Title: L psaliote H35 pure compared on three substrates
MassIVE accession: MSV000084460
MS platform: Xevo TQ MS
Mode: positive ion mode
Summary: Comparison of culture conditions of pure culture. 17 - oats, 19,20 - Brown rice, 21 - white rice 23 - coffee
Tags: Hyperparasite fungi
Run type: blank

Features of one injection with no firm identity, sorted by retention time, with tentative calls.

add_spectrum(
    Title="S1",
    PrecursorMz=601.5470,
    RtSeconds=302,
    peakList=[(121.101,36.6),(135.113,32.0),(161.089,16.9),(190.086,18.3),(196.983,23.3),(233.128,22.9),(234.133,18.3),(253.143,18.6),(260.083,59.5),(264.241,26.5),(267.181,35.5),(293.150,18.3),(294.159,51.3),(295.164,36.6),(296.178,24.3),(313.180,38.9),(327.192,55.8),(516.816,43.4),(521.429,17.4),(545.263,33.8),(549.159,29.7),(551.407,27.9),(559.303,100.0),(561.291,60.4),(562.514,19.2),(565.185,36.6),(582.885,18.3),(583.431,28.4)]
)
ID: Small ions: 135.113 C5H15N2O2+, 121.101 C9H13+. No formula scored well. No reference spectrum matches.

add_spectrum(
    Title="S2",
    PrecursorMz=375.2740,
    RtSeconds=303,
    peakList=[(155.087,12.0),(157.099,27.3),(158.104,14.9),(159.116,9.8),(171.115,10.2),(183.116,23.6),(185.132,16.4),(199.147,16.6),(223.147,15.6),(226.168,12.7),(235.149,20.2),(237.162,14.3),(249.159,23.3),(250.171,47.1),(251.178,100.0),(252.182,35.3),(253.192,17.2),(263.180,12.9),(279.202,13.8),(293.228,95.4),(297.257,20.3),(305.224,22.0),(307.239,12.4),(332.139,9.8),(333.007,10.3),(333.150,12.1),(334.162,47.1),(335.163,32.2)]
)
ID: No formula scored well. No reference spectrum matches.

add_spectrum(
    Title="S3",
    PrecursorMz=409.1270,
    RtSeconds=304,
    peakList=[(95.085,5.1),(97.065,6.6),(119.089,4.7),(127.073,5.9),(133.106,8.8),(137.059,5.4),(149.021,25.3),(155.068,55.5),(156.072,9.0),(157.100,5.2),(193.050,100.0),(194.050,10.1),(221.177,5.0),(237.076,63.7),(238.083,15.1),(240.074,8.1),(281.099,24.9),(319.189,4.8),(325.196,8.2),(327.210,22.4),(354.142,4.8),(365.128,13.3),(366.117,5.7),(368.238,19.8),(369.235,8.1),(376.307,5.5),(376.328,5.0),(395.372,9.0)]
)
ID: Ion formula probably C21H22NaO7+. This scan alone may not settle the call.
Peak assignments: 95.085 = C7H11+ | 97.065 = C6H9O+ | 127.073 = C5H12NaO2+ | 137.059 = C8H9O2+ | 149.021 = C6H6NaO3+ | 155.068 = C6H12NaO3+ | 193.050 = C10H9O4+ | 237.076 = C12H13O5+ | 238.083 = C12H14O5+•

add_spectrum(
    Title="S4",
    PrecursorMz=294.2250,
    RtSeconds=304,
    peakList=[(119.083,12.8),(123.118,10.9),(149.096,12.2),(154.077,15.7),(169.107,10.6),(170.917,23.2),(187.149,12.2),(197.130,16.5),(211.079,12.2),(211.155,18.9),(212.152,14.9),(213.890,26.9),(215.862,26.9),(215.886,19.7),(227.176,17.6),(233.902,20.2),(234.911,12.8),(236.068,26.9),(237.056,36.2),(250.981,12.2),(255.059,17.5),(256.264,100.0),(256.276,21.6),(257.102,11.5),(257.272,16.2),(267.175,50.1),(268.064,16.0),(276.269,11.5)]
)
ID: Small ions: 123.118 C9H15+. No formula scored well. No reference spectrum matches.

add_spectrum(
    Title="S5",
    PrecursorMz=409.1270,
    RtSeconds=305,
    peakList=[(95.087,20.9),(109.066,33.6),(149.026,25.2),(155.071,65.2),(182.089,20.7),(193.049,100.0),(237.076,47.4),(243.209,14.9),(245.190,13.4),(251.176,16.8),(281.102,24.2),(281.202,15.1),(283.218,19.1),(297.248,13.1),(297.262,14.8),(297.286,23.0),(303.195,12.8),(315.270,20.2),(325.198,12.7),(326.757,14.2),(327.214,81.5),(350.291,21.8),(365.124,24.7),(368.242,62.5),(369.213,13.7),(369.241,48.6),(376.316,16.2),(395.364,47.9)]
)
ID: Ion formula probably C21H22NaO7+. Some main peaks are unassigned, so the spectrum may be mixed.

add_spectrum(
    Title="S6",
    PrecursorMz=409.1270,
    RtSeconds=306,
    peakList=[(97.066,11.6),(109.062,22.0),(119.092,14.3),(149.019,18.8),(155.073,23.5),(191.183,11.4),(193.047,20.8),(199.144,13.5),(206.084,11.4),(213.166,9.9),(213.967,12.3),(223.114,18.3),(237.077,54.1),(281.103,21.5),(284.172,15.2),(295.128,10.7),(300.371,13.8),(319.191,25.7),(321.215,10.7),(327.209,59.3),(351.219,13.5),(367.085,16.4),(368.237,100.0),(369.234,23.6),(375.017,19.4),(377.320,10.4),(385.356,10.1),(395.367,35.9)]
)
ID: Ion formula probably C21H22NaO7+. Some main peaks are unassigned, so the spectrum may be mixed.

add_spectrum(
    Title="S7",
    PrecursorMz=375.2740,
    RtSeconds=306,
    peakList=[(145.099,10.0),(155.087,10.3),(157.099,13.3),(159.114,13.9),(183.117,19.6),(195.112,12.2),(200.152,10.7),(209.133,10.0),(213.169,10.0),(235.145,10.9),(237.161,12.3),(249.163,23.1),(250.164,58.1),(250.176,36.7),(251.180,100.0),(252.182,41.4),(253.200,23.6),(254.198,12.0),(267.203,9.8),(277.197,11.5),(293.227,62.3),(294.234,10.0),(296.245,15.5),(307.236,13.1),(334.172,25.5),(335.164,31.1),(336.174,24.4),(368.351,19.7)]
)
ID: Small ions: 155.087 C12H11+. No formula scored well. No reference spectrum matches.

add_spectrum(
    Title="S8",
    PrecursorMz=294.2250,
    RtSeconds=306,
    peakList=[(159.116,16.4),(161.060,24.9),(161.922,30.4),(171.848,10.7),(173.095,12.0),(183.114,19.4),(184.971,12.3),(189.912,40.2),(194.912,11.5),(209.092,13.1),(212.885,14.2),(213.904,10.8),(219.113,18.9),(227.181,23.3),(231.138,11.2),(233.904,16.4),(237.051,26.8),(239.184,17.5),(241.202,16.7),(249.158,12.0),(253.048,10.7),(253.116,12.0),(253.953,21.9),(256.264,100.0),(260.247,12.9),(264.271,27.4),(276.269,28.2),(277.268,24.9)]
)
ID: No formula scored well. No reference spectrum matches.

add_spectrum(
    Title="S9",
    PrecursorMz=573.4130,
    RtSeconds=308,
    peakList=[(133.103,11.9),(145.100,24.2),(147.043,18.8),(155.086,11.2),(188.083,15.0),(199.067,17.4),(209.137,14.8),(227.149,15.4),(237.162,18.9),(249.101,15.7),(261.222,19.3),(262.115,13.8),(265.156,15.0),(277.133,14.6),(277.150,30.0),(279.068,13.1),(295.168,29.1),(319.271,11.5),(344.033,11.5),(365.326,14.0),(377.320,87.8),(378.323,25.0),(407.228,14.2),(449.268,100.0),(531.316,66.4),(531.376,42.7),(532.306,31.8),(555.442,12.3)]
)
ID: Small ions: 155.086 C12H11+. No formula scored well. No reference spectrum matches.

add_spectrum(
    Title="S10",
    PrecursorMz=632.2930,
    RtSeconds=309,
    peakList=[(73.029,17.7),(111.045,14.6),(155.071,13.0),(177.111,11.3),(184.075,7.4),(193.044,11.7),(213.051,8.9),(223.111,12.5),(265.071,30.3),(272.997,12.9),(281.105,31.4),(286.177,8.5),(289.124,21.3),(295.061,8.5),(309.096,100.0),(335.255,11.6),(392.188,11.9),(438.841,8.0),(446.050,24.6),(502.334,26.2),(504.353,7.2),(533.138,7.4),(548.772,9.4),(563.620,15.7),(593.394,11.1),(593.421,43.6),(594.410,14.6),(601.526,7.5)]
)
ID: Small ions: 155.071 C8H11O3+, 73.029 C3H5O2+. No formula scored well. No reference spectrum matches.

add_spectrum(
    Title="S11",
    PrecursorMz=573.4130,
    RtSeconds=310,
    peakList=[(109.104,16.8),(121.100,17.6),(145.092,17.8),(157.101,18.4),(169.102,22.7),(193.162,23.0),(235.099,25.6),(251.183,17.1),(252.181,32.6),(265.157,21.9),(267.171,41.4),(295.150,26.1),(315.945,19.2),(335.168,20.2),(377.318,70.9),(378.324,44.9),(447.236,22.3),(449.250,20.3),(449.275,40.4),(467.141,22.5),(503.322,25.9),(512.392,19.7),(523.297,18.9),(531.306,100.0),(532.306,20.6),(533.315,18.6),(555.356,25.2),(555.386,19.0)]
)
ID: Small ions: 169.102 C13H13+, 157.101 C12H13+. No formula scored well. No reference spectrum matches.

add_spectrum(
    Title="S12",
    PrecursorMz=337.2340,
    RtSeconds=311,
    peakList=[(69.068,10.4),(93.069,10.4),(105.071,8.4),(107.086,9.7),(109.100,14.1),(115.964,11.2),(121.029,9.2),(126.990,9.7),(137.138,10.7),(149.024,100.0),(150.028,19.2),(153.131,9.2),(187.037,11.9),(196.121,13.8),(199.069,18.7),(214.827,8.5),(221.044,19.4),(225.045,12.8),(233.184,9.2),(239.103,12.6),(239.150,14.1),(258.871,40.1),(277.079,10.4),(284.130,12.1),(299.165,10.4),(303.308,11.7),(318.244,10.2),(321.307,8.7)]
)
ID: Small ions: 107.086 C8H11+, 105.071 C8H9+. No formula scored well. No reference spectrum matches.

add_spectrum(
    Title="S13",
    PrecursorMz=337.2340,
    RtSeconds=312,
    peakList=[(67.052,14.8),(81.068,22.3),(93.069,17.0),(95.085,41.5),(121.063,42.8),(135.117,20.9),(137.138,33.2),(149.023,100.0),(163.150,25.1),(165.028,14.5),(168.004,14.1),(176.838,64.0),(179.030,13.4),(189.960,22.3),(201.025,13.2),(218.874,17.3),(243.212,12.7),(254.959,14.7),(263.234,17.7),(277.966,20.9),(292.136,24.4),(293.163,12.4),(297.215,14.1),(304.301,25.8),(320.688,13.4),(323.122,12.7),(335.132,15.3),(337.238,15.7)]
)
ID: Neutral losses: C2H2O3 to 263.234. Small ions: 135.117 C10H15+, 95.085 C7H11+, 93.069 C7H9+. No formula scored well. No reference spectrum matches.

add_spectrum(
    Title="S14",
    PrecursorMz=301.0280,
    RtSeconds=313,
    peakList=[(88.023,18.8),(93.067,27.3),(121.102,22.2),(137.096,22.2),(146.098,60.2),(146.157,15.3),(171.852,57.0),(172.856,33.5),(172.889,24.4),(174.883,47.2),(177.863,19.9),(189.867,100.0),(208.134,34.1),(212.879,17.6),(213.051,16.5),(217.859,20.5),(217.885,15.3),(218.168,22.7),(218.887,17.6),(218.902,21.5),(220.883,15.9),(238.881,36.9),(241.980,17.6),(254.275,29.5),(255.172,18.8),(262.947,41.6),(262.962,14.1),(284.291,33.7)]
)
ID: No formula scored well. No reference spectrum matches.

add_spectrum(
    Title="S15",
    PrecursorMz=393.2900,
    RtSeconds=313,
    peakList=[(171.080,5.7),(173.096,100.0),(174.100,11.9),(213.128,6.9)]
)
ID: Tentative formulas, best first: C26H37N2O+ (score 0.24, explains 60%). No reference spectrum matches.

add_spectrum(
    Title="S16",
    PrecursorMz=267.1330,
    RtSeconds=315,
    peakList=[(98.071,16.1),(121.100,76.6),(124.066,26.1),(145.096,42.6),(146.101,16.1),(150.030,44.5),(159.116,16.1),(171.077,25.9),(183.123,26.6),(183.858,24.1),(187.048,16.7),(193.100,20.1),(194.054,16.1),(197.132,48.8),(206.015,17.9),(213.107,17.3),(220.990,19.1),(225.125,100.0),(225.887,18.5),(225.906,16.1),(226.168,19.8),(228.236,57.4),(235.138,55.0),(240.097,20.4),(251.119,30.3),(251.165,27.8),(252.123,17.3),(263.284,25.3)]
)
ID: Small ions: 171.077 C7H11N2O3+, 98.071 C4H8N3+. No formula scored well. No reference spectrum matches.

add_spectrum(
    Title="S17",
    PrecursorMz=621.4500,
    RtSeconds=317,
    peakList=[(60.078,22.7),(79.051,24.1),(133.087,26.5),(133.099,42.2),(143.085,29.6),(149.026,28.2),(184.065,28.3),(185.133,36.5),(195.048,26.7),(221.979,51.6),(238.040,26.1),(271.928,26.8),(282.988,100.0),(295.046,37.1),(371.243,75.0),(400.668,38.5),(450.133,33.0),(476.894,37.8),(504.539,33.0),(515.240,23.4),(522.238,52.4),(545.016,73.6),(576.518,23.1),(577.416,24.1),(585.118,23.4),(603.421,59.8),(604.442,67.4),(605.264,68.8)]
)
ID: Small ions: 143.085 C11H11+, 133.087 C6H13O3+. Often a marker: 133.087 (polyethylene glycol unit); isomers are possible. No formula scored well. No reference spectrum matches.

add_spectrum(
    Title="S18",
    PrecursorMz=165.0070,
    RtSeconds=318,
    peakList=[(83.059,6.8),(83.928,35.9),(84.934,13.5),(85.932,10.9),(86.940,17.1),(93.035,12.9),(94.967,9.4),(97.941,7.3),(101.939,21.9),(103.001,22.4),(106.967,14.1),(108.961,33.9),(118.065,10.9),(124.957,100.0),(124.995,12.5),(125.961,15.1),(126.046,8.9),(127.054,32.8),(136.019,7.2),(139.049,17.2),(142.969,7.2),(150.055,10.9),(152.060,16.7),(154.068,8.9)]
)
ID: No formula scored well. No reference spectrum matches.

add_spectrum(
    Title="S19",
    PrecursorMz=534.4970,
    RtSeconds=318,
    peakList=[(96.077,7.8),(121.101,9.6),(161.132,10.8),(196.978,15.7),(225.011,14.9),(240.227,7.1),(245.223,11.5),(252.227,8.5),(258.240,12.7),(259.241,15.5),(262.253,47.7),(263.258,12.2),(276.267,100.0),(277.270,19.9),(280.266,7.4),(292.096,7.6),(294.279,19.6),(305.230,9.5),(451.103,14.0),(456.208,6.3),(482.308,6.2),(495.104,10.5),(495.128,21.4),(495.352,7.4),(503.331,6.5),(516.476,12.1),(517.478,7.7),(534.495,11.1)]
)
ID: Small ions: 161.132 C12H17+, 121.101 C9H13+. No formula scored well. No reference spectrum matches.
